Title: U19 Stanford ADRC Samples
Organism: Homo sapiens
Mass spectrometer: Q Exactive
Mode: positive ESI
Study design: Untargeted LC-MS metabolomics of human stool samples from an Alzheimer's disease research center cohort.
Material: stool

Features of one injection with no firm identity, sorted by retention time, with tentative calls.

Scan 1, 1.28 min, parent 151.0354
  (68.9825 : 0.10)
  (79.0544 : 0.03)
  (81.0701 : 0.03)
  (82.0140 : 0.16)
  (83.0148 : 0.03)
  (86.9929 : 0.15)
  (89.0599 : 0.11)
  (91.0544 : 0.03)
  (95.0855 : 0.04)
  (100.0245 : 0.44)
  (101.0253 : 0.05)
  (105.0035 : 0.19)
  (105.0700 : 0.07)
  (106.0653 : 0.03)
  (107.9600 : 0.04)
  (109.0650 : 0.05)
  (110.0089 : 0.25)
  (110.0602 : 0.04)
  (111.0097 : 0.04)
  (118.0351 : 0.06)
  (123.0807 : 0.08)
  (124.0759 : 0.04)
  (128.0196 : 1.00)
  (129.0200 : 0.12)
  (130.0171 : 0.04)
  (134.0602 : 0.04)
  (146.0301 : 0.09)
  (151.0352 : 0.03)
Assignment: Likely magnesium adduct ion: MgC5H7N2O2+.

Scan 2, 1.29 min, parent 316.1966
  (62.0170 : 0.02)
  (72.0812 : 0.03)
  (84.0810 : 0.16) C5H10N+
  (86.0965 : 0.06) C5H12N+
  (87.0442 : 1.00) C4H7O2+
  (88.0476 : 0.04)
  (89.0598 : 0.05) C4H9O2+
  (91.8914 : 0.02)
  (127.0388 : 0.02)
  (129.1028 : 0.03)
  (130.0868 : 0.07) C6H12NO2+ loss of C6H18O6
  (131.0706 : 0.07) C6H11O3+ loss of C6H19NO5
  (140.0708 : 0.03)
  (142.0866 : 0.03)
  (147.1133 : 0.04)
  (149.0599 : 0.12) C9H9O2+ loss of C3H21NO6
  (175.0969 : 0.20)
  (176.1001 : 0.05)
  (184.1126 : 0.03)
  (186.0764 : 0.03)
  (189.0036 : 0.02)
  (215.8073 : 0.02)
  (227.8831 : 0.02)
  (233.8753 : 0.02)
  (236.2211 : 0.02)
  (245.0571 : 0.03)
  (255.0840 : 0.02)
  (263.1495 : 0.04)
Assignment: Best ion formula, uncertain: C12H30NO8+. Another ion of the same compound would help confirm this.

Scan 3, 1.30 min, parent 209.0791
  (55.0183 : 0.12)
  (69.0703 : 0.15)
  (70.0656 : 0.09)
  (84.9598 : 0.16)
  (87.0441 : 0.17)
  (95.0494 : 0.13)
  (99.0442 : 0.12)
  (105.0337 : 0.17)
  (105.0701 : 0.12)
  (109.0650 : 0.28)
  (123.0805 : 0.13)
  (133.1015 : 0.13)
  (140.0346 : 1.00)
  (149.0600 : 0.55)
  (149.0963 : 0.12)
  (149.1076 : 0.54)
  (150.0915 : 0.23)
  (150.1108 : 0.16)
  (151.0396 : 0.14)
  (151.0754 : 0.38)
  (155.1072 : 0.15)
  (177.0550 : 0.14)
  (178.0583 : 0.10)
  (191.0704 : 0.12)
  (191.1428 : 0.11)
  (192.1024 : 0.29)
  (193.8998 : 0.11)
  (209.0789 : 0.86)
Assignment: Best ion formula, uncertain: C9H14NaO4+. Another ion of the same compound would help confirm this.

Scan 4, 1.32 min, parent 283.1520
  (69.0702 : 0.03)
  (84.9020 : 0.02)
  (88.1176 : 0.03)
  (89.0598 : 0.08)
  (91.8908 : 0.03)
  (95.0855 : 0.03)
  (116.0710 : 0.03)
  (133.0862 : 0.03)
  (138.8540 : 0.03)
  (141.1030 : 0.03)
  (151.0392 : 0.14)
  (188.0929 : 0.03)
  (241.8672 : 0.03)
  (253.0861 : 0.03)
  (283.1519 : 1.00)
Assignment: Fragments with one fitting formula: 141.1030 C7H13N2O+, 133.0862 C6H13O3+, 116.0710 C5H10NO2+, 95.0855 C7H11+, 89.0598 C4H9O2+, 69.0702 C5H9+.

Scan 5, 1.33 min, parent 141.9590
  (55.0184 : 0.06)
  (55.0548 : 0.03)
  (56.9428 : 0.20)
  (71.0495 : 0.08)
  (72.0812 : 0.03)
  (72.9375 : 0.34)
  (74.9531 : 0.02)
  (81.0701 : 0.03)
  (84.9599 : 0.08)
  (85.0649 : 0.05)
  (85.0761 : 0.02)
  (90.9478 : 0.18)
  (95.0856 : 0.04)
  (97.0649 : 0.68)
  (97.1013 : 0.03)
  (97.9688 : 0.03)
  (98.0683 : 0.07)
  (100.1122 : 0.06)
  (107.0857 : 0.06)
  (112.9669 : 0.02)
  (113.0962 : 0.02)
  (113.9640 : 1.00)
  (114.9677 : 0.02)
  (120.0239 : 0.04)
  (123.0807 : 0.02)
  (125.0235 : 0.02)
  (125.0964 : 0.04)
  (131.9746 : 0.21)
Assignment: Likely iron adduct ion: FeC3H4NO2+.

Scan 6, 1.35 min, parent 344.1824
  (67.0990 : 0.05)
  (70.0656 : 1.00) C4H8N+
  (86.0967 : 0.57) C5H12N+
  (87.0444 : 0.08) C4H7O2+
  (87.0930 : 0.05)
  (88.0396 : 0.08) C3H6NO2+
  (89.0598 : 0.14) C4H9O2+
  (105.0338 : 0.19) C7H5O+
  (116.0709 : 0.17) C5H10NO2+
  (118.1462 : 0.06)
  (125.0713 : 0.09) C6H9N2O+
  (129.1029 : 0.05) C6H13N2O+
  (132.1024 : 0.12) C6H14NO2+
  (152.1390 : 0.06)
  (161.0927 : 0.08) C6H13N2O3+ loss of C9H13NO3
  (163.0754 : 0.13) C10H11O2+ loss of C5H15N3O4
  (166.9415 : 0.06)
  (185.0926 : 0.66) C8H13N2O3+ loss of C7H13NO3
  (185.8751 : 0.06)
  (186.0962 : 0.07)
  (196.0609 : 0.07) C9H10NO4+ loss of C6H16N2O2
  (200.1400 : 0.40) C9H18N3O2+ loss of C6H8O4
  (201.1438 : 0.06)
  (213.0875 : 0.22) C9H13N2O4+ loss of C6H13NO2
  (229.1550 : 0.46) C11H21N2O3+ loss of C4H5NO3
  (267.1346 : 0.10) C13H19N2O4+ loss of C2H7NO2
  (309.1451 : 0.11) C15H21N2O5+ loss of H2O + NH3
  (344.1821 : 0.18) C15H26N3O6+ precursor
Assignment: [M+H]+ of C15H25N3O6; a weak lead is Asp-Pro-Ile, CCC(C)C(NC(=O)C1CCCN1C(=O)C(N)CC(=O)O)C(=O)O or something close to it.
Possible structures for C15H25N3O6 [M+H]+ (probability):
Asp-Pro-Ile, CCC(C)C(NC(=O)C1CCCN1C(=O)C(N)CC(=O)O)C(=O)O 24%
Asp-Pro-Leu, CC(C)CC(NC(=O)C1CCCN1C(=O)C(N)CC(=O)O)C(=O)O 16%
none of these 60%

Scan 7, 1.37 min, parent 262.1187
  (86.0966 : 1.00) C5H12N+ loss of C8H4N2O3
  (87.0442 : 0.06) C4H7O2+ loss of C9H9N3O
  (95.0493 : 0.13) C6H7O+ loss of C7H9N3O2
  (109.0650 : 0.04) C7H9O+ loss of C6H7N3O2
  (121.1013 : 0.05) C9H13+ loss of C4H3N3O3
  (127.0757 : 0.11) C7H11O2+ loss of C6H5N3O
  (130.0656 : 0.08) C9H8N+ loss of C4H8N2O3
  (132.0812 : 0.16) C9H10N+ loss of C4H6N2O3
  (144.0811 : 0.49) C10H10N+ loss of C3H6N2O3
  (145.0844 : 0.06)
  (149.0962 : 0.05) C10H13O+ loss of C3H3N3O2
  (150.0587 : 0.20)
  (151.0757 : 0.05) C9H11O2+ loss of C4H5N3O
  (159.0918 : 0.46) C10H11N2+ loss of C3H5NO3
  (160.0954 : 0.07)
  (169.1336 : 0.04)
  (170.0602 : 0.17) C11H8NO+ loss of C2H8N2O2
  (171.0637 : 0.04)
  (191.1072 : 0.05) C12H15O2+ loss of CHN3O
  (199.0971 : 0.05)
  (203.0821 : 0.14) C11H11N2O2+ loss of C2H5NO
  (209.0813 : 0.04)
  (209.1177 : 0.11)
  (227.0918 : 0.04)
  (227.1283 : 0.07)
  (245.0925 : 0.67) C13H13N2O3+ loss of NH3
  (246.0964 : 0.09)
  (262.1192 : 0.05) C13H16N3O3+ precursor
Assignment: [M+H]+ of C13H15N3O3; probably Trp-gly, NC(Cc1c[nH]c2ccccc12)C(=O)NCC(=O)O or a near isomer. Class: Carboxylic acids and derivatives.
Possible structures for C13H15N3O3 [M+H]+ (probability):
Trp-gly, NC(Cc1c[nH]c2ccccc12)C(=O)NCC(=O)O 76%
none of these 24%

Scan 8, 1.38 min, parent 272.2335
  (68.0271 : 0.03)
  (72.0812 : 0.08) C4H10N+
  (86.0965 : 0.03) C5H12N+ loss of C9H18N2O2
  (87.0443 : 0.56) C4H7O2+ loss of C10H23N3
  (88.0477 : 0.05)
  (90.9768 : 0.07)
  (91.8910 : 0.05)
  (95.0493 : 0.05) C6H7O+ loss of C8H23N3O
  (100.0759 : 0.71) C5H10NO+ loss of C9H20N2O
  (101.0792 : 0.04)
  (110.9377 : 0.03)
  (129.1025 : 0.06) C6H13N2O+ loss of C8H17NO
  (131.0706 : 0.09)
  (133.0652 : 0.05) C9H9O+ loss of C5H21N3O
  (154.1074 : 0.04)
  (156.1385 : 0.15) C9H18NO+ loss of C5H12N2O
  (172.0610 : 0.08)
  (173.1649 : 0.05) C9H21N2O+ loss of C5H9NO
  (174.9007 : 0.05)
  (192.1387 : 0.08)
  (194.0791 : 0.04)
  (219.1233 : 0.09)
  (220.9056 : 0.04)
  (246.0052 : 0.04)
  (248.9004 : 0.06)
  (272.2335 : 1.00) C14H30N3O2+ precursor
Assignment: Likely formula C14H29N3O2 ([M+H]+, ion C14H30N3O2+). This scan alone may not settle the call.

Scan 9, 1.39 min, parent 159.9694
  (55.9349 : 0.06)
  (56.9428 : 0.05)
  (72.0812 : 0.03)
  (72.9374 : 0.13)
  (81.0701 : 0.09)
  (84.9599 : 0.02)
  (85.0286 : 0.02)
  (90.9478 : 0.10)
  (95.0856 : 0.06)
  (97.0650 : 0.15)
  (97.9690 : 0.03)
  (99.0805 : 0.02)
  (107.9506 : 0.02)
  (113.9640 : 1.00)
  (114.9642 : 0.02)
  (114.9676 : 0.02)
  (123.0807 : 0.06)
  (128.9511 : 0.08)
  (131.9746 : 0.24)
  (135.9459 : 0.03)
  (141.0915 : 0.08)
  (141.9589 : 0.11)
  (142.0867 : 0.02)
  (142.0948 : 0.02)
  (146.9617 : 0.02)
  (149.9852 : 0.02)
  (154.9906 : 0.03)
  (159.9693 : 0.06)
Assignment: Likely inorganic or metal-containing ion.

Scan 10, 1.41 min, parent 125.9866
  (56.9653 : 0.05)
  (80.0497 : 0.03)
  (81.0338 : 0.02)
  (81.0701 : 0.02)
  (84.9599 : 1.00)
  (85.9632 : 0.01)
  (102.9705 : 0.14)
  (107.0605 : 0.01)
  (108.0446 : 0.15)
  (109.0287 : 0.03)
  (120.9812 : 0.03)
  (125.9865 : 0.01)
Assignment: Likely calcium adduct ion: CaC3H4NO2+.

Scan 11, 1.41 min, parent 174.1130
  (69.0703 : 0.09) C5H9+ loss of C3H7NO3
  (71.0496 : 0.03)
  (79.0544 : 0.03)
  (85.0649 : 0.04)
  (87.0443 : 0.09) C4H7O2+ loss of C4H9NO
  (93.0701 : 0.04)
  (95.0856 : 0.08) C7H11+ loss of CH5NO3
  (97.0650 : 0.77) C6H9O+ loss of C2H7NO2
  (98.0683 : 0.07)
  (99.0442 : 0.06) C5H7O2+ loss of C3H9NO
  (106.9923 : 0.06)
  (111.0808 : 0.13) C7H11O+ loss of CH5NO2
  (115.0757 : 0.04) C6H11O2+ loss of C2H5NO
  (123.0809 : 0.06)
  (125.0030 : 0.07)
  (128.0169 : 0.03)
  (128.0709 : 0.03)
  (134.0031 : 0.03)
  (137.0963 : 0.03)
  (139.0757 : 0.22) C8H11O2+ loss of H2O + NH3
  (141.0914 : 0.13)
  (146.0604 : 1.00)
  (147.0634 : 0.10)
  (155.1070 : 0.07)
  (156.1022 : 0.04) C8H14NO2+ loss of H2O
  (156.1104 : 0.05)
  (157.0861 : 0.13) C8H13O3+ loss of NH3
  (174.1129 : 0.08) C8H16NO3+ precursor
Assignment: Likely formula C8H12O3 ([M+NH4]+, ion C8H16NO3+).

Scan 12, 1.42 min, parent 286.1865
  (59.0496 : 0.02)
  (70.0655 : 0.02)
  (87.0442 : 1.00) C4H7O2+ loss of C7H21NO5
  (88.0475 : 0.04)
  (131.0707 : 0.16) C6H11O3+ loss of C5H17NO4
  (132.0741 : 0.01)
  (142.1229 : 0.02)
  (219.1230 : 0.20) C10H19O5+ loss of CH9NO2
  (220.1264 : 0.02)
  (237.1334 : 0.05) C10H21O6+ loss of CH7NO
Assignment: Likely formula C11H24O7 ([M+NH4]+, ion C11H28NO7+).
Possible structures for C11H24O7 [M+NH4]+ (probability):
COC(O)COCCOCCOCCOCCO 15%
none of these 85%

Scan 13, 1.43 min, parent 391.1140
  (57.0704 : 0.02)
  (71.0859 : 0.05) C5H11+
  (81.0337 : 0.02)
  (84.0445 : 0.01)
  (86.0966 : 0.02)
  (106.0290 : 0.17) C6H4NO+
  (109.0287 : 0.04) C6H5O2+
  (116.0708 : 0.01)
  (124.0397 : 1.00) C6H6NO2+
  (125.0429 : 0.05)
  (132.1023 : 0.01)
  (149.0236 : 0.32) C8H5O3+
  (150.0267 : 0.03)
  (167.0340 : 0.03)
  (230.1390 : 0.02)
  (268.0819 : 0.45) C12H14NO6+ loss of C6H5NO2
  (269.0850 : 0.06)
  (307.1651 : 0.03)
  (355.1862 : 0.02)
  (391.1138 : 0.16) C18H19N2O8+ precursor
Assignment: [M+H]+ of C18H18N2O8; a weak lead is O=C(OC1C(O)C(O)C(OC(=O)c2cccnc2)C(O)C1O)c1cccnc1 or something close to it. Class: Pyridines and derivatives.
Possible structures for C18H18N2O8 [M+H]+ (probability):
O=C(OC1C(O)C(O)C(OC(=O)c2cccnc2)C(O)C1O)c1cccnc1 13%
O=C(OCC1OC(OC(=O)c2cccnc2)C(O)C(O)C1O)c1cccnc1 (in silico) 4%
none of these 83%

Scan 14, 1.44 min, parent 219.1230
  (69.0703 : 0.03)
  (81.0701 : 0.05) C6H9+ loss of C4H10O5
  (85.0648 : 0.05) C5H9O+ loss of C5H10O4
  (87.0442 : 1.00) C4H7O2+ loss of C6H12O3
  (90.9767 : 0.32)
  (91.8910 : 0.05)
  (95.0858 : 0.06) C7H11+ loss of C3H8O5
  (97.0649 : 0.19) C6H9O+ loss of C4H10O4
  (99.0441 : 0.04)
  (109.1012 : 0.06) C8H13+ loss of C2H6O5
  (123.0807 : 0.05) C8H11O+ loss of C2H8O4
  (125.0600 : 0.30) C7H9O2+ loss of C3H10O3
  (137.0967 : 0.05) C9H13O+ loss of CH6O4
  (139.0758 : 0.06) C8H11O2+ loss of C2H8O3
  (143.0708 : 0.24) C7H11O3+ loss of C3H8O2
  (154.9415 : 0.04)
  (155.1071 : 0.05) C9H15O2+ loss of CH2O2 + H2O
  (165.0911 : 0.07) C10H13O2+ loss of 3 H2O
  (166.9097 : 0.04)
  (167.1070 : 0.09)
  (171.0653 : 0.04)
  (183.1020 : 0.11) C10H15O3+ loss of 2 H2O
  (185.0818 : 0.05) C9H13O4+ loss of CH6O
  (185.1176 : 0.11)
  (193.8999 : 0.04)
  (200.1283 : 0.06)
  (202.0873 : 0.04)
  (203.0919 : 0.09) C9H15O5+ loss of CH4
Assignment: Likely formula C10H18O5 ([M+H]+, ion C10H19O5+).

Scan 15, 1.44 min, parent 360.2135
  (69.0702 : 0.02)
  (70.0654 : 0.03)
  (86.0966 : 1.00) C5H12N+
  (87.0999 : 0.05)
  (91.8921 : 0.02)
  (105.0337 : 0.03)
  (112.0872 : 0.01)
  (129.1023 : 0.01)
  (163.0755 : 0.08) C10H11O2+ loss of C6H19N3O4
  (164.1070 : 0.02)
  (166.1110 : 0.01)
  (199.1810 : 0.33) C11H23N2O+ loss of C5H7NO5
  (200.1282 : 0.05) C10H18NO3+ loss of C6H12N2O3
  (200.1844 : 0.05)
  (227.1756 : 0.10) C12H23N2O2+ loss of C4H7NO4
  (228.1785 : 0.01)
  (247.1288 : 0.08) C10H19N2O5+ loss of C6H11NO
  (248.1323 : 0.02)
  (307.1657 : 0.04) C16H23N2O4+ loss of 2 H2O + NH3
  (325.1757 : 0.02)
  (343.1870 : 0.01)
Assignment: Likely formula C16H29N3O6 ([M+H]+, ion C16H30N3O6+).
Possible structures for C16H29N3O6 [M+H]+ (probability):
Ile-Ile-Asp, CCC(C)C(N)C(=O)NC(C(=O)NC(CC(=O)O)C(=O)O)C(C)CC 11%
Ile-Leu-Asp, CCC(C)C(N)C(=O)NC(CC(C)C)C(=O)NC(CC(=O)O)C(=O)O 9%
Leu-Ile-Asp, CCC(C)C(NC(=O)C(N)CC(C)C)C(=O)NC(CC(=O)O)C(=O)O 8%
Leu-Leu-Asp, CC(C)CC(N)C(=O)NC(CC(C)C)C(=O)NC(CC(=O)O)C(=O)O 6%
none of these 66%
